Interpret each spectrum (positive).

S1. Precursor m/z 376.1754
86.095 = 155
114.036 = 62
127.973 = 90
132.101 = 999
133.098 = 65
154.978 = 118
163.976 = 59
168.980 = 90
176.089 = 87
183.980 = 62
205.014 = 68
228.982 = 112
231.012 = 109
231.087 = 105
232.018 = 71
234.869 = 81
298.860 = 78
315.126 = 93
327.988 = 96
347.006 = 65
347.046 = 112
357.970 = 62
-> Ion C20H26NO6+, likely [M+H]+ of C20H25NO6; structure open. Likely class: Carboxylic acids and derivatives. (p = 0.77). It comes off at 36 s.
Peaks: 132.101 C6H14NO2+; 231.087 C10H15O6+
Possible structures for C20H25NO6 [M+H]+ (probability): 15% CCCCC(NC(=O)C(C)Oc1ccc2c(CC)cc(=O)oc2c1)C(=O)O; 14% CCCCC(NC(=O)C(C)Oc1ccc2c(C)c(C)c(=O)oc2c1)C(=O)O; 12% CCC(C)C(NC(=O)C(C)Oc1ccc2c(C)c(C)c(=O)oc2c1)C(=O)O; 8% Cc1c(C)c2ccc(OC(C)C(=O)NC(CC(C)C)C(=O)O)cc2oc1=O; 6% CCc1cc(=O)oc2cc(OC(C)C(=O)NC(CC(C)C)C(=O)O)ccc12; 45% something else

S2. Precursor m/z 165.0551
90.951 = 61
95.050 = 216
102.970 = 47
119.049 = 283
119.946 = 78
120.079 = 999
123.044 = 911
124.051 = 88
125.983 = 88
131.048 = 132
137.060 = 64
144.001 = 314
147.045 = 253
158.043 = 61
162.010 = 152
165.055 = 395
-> Mass differences fit H2O to 147.045, C2H2O to 123.044, CH2O2 to 119.049. Low-mass fragments fit 137.060 C8H9O2+, 123.044 C7H7O2+. Formula: undetermined. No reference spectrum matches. It comes off at 36 s.

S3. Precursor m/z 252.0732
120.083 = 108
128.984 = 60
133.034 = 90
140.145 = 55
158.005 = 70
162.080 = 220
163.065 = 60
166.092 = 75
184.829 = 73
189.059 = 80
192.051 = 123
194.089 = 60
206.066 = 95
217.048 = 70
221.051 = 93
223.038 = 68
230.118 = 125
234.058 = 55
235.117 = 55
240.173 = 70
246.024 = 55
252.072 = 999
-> Composition C9H10N5O4+; not identified further. Possibly formed in the source. It comes off at 76 s.

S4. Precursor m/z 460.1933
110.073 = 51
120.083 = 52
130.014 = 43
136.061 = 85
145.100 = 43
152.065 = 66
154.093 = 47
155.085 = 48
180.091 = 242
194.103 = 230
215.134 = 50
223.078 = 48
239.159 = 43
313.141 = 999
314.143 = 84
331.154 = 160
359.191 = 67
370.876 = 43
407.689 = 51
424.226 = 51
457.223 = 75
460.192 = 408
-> [M+H]+ of C20H25N7O6; best candidate, uncertain: 5-methyltetrahydrofolic acid, CN1c2c(nc(N)[nH]c2=O)NCC1CNc1ccc(C(=O)NC(CCC(=O)O)C(=O)O)cc1. Likely class: Pteridines and derivatives. (p = 0.56). It comes off at 78 s.
Peaks: 136.061 C4H10NO4+; 460.192 precursor
Possible structures for C20H25N7O6 [M+H]+ (probability): 56% 5-methyltetrahydrofolic acid, CN1c2c(nc(N)[nH]c2=O)NCC1CNc1ccc(C(=O)NC(CCC(=O)O)C(=O)O)cc1; 15% Nc1nc2c(c(=O)[nH]1)NC(CCNc1ccc(C(=O)NC(CCC(=O)O)C(=O)O)cc1)CN2; 29% something else

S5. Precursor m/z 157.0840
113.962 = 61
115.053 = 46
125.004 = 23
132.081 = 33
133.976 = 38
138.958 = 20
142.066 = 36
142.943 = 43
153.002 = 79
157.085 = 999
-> Formula: undetermined. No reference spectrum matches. It comes off at 80 s.

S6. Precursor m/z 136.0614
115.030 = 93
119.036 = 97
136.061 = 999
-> Best ion formula, uncertain: C5H6N5+. Possibly formed in the source. (p = 0.82). It comes off at 85 s.
Peaks: 119.036 C5H3N4+ (loss of NH3); 136.061 precursor

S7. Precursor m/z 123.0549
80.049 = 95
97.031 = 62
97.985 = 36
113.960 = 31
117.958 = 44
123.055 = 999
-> Best ion formula, uncertain: C6H7N2O+. It comes off at 87 s.

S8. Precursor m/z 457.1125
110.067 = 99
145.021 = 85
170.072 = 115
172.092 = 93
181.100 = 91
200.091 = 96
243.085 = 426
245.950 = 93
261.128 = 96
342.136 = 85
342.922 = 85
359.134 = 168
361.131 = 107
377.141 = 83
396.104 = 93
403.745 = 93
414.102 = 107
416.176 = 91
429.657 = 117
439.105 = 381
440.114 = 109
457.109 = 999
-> Candidate ion formulas, none certain: C22H19F2N4O3S+, score 0.25; C20H21F3N2O5P+, score 0.21. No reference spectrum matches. It comes off at 103 s.

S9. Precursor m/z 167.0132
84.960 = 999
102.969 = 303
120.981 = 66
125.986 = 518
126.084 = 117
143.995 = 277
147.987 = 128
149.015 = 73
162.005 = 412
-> Likely inorganic or metal-containing ion. (p = 0.80). It comes off at 110 s.

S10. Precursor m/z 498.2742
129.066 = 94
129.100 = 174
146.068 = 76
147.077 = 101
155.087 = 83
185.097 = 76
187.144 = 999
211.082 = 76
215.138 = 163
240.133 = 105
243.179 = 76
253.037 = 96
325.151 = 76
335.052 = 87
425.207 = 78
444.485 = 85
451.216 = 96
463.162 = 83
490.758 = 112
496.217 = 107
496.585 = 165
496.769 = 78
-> Low-mass fragments fit 147.077 C5H11N2O3+, 129.066 C5H9N2O2+. Formula: undetermined. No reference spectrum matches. It comes off at 111 s.

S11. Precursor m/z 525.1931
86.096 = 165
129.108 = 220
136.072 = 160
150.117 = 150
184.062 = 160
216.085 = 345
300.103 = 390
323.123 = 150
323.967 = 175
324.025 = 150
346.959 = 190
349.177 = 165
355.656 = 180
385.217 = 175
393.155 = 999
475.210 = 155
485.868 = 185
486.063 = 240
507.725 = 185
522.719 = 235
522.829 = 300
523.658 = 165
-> Best ion formula, uncertain: C21H29N6O10+. A better scan would help confirm this. It comes off at 115 s.

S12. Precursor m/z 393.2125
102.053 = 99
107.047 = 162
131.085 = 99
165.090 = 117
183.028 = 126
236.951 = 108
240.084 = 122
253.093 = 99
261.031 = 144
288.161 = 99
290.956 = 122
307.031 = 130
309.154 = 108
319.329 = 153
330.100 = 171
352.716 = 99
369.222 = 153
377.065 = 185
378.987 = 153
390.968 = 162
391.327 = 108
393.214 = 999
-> Best ion formula, uncertain: C19H29N4O5+. A better scan would help confirm this. It comes off at 119 s.

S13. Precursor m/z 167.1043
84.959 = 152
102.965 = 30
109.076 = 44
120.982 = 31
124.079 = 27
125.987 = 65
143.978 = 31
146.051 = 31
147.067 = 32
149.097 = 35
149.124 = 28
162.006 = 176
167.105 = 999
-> Low-mass fragments fit 109.076 C6H9N2+. Formula: undetermined. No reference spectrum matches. It comes off at 137 s.

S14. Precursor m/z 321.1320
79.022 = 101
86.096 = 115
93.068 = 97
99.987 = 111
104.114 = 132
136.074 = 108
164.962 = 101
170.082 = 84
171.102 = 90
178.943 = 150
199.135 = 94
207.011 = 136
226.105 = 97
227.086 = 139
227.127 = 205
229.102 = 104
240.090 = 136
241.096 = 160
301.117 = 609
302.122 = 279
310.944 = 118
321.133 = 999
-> Low-mass fragments fit 171.102 C9H15O3+, 170.082 C8H12NO3+. Formula: undetermined. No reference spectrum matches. It comes off at 157 s.

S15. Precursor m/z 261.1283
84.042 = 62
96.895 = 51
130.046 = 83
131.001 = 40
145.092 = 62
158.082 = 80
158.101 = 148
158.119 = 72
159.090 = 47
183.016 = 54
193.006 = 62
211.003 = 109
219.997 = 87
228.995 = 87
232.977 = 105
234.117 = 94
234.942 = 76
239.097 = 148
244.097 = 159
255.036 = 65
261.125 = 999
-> Mass differences fit HCN to 234.117. Low-mass fragments fit 158.082 C7H12NO3+. Formula: undetermined. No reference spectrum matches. It comes off at 170 s.

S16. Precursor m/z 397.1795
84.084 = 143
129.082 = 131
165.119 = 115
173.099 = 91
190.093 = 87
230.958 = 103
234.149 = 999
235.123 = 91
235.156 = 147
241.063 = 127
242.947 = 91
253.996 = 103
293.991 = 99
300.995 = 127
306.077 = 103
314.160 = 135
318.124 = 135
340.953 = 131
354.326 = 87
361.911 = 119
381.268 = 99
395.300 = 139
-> Ion C19H29N2O5S+, likely [M+H]+ of C19H28N2O5S; structure open. It comes off at 174 s.

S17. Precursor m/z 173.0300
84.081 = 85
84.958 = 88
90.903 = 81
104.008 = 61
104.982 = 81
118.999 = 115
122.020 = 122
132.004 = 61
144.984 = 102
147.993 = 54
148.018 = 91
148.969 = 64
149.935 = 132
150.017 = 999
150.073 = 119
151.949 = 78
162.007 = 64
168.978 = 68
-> Mass differences fit 3 H2O to 118.999. Formula: undetermined. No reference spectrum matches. It comes off at 197 s.

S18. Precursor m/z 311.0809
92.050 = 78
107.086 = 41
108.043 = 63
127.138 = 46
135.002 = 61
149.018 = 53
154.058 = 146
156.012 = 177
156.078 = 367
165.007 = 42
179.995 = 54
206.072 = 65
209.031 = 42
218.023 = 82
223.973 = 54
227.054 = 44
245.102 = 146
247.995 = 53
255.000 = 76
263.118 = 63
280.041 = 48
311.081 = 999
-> [M+H]+ of C12H14N4O4S; best candidate, uncertain: Sulfadimethoxine, COc1cc(NS(=O)(=O)c2ccc(N)cc2)nc(OC)n1. Likely class: Benzene and substituted derivatives. (p = 0.56). It comes off at 198 s.
Peaks: 92.050 C6H6N+; 107.086 C8H11+; 108.043 C4H4N4+•; 156.012 C6H6NO2S+; 209.031 C7H5N4O4+; 218.023 C6H8N3O4S+ (loss of C6H7N); 245.102 C12H13N4O2+ (loss of H2O2S); 311.081 precursor
Possible structures for C12H14N4O4S [M+H]+ (probability): 56% Sulfadimethoxine, COc1cc(NS(=O)(=O)c2ccc(N)cc2)nc(OC)n1; 17% Sulfadoxine, COc1ncnc(NS(=O)(=O)c2ccc(N)cc2)c1OC; 11% sulphamoprine, COc1cc(OC)nc(NS(=O)(=O)c2ccc(N)cc2)n1; 3% COc1cc(NS(=O)(=O)c2ccc(N)cc2)nc(CO)n1 (in silico); 13% something else

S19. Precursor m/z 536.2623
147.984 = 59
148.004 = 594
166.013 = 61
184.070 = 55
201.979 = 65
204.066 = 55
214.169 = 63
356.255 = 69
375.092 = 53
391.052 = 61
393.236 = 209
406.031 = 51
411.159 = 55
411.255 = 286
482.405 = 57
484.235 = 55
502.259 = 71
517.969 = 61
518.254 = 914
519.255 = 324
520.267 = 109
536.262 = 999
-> Ion C26H43NNaO7S+, likely [M+Na]+ of C26H43NO7S; structure open. Likely class: Steroids and steroid derivatives. Another ion of the same compound would help confirm this. (p = 0.75). It comes off at 230 s.
Peaks: 147.984 C5H3NNaOS+; 166.013 C7H4NO4+; 201.979 C4H5NNaO5S+; 356.255 C21H35NNaO2+; 518.254 C26H41NNaO6S+ (loss of H2O); 536.262 precursor

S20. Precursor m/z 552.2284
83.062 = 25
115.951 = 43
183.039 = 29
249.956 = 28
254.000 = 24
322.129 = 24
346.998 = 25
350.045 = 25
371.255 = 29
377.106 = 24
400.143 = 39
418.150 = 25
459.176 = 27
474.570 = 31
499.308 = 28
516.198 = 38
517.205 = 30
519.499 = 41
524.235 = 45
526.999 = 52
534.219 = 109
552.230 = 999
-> Mass differences fit H2O to 534.219, CO to 524.235. Formula: undetermined. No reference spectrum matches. It comes off at 231 s.

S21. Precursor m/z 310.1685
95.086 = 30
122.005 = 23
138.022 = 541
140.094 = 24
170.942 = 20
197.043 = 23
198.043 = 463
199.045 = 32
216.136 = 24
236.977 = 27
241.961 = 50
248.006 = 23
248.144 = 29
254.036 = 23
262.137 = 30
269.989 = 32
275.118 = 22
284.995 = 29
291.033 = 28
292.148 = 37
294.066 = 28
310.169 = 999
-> Low-mass fragments fit 95.086 C7H11+. Candidate ion formulas, none certain: C13H28NO5S+, score 0.45. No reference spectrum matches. It comes off at 244 s.

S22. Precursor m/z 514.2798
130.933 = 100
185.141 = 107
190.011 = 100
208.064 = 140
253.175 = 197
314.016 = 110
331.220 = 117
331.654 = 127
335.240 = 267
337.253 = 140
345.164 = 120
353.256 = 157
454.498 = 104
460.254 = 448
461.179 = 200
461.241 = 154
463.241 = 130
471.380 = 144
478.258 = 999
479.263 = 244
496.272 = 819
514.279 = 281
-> Best ion formula, uncertain: C29H40NO7+. (p = 0.60). It comes off at 244 s.
Peaks: 190.011 C6H6O7+•; 337.253 C24H33O+; 353.256 C20H35NO4+•; 461.241 C25H35NO7+•; 478.258 C29H36NO5+ (loss of 2 H2O); 496.272 C29H38NO6+ (loss of H2O); 514.279 precursor

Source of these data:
Mass spectrometer: maXis
Study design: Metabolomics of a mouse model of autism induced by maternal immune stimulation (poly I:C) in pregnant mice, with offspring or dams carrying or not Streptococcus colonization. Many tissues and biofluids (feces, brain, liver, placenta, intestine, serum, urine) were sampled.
Run type: pooled QC
Study: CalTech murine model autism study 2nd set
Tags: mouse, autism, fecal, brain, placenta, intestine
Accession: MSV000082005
